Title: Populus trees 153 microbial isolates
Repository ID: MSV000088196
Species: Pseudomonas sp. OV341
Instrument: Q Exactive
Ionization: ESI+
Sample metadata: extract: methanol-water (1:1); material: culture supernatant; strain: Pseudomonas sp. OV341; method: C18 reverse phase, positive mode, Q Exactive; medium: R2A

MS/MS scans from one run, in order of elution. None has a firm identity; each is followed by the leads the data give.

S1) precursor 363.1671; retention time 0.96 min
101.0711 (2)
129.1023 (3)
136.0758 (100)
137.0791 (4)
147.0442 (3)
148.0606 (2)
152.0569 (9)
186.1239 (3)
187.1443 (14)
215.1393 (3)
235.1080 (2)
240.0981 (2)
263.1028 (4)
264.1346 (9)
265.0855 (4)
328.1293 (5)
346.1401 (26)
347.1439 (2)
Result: Ion formula probably C17H23N4O5+.
Assigned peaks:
- 346.1401: C17H20N3O5+ loss of NH3
- 328.1293: C17H18N3O4+ loss of H2O + NH3
- 264.1346: C13H18N3O3+ loss of C4H5NO2
- 187.1443: C9H19N2O2+
- 136.0758: C8H10NO+

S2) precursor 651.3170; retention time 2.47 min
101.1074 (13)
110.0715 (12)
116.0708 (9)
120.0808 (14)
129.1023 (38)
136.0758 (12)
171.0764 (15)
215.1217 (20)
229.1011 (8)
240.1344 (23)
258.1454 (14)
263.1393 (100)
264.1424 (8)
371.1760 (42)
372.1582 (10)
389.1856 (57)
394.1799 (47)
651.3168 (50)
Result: Low-mass fragments fit 171.0764 C7H11N2O3+, 136.0758 C8H10NO+, 116.0708 C5H10NO2+, 110.0715 C5H8N3+, 101.1074 C5H13N2+.

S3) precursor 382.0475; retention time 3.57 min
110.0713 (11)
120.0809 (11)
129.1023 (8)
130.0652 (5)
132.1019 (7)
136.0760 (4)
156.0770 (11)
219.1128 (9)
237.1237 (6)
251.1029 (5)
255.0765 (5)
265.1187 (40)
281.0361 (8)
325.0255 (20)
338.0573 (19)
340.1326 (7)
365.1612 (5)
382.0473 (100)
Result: The ion is C16H13N3NaO5S+. This ion alone may not settle the call.

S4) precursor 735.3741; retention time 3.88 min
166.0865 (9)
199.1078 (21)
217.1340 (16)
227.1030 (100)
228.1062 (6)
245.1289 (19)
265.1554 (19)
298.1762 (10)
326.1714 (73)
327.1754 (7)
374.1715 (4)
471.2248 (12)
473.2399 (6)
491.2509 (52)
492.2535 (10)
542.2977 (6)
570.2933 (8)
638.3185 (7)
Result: Ranked ion formulas (unconfirmed): C34H59N2O13S+, score 0.20.

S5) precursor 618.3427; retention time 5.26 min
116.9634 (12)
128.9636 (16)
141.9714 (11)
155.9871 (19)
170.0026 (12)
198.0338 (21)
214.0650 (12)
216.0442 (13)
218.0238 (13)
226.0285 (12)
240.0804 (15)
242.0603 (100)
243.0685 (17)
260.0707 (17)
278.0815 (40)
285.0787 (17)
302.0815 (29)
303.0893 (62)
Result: No annotation.
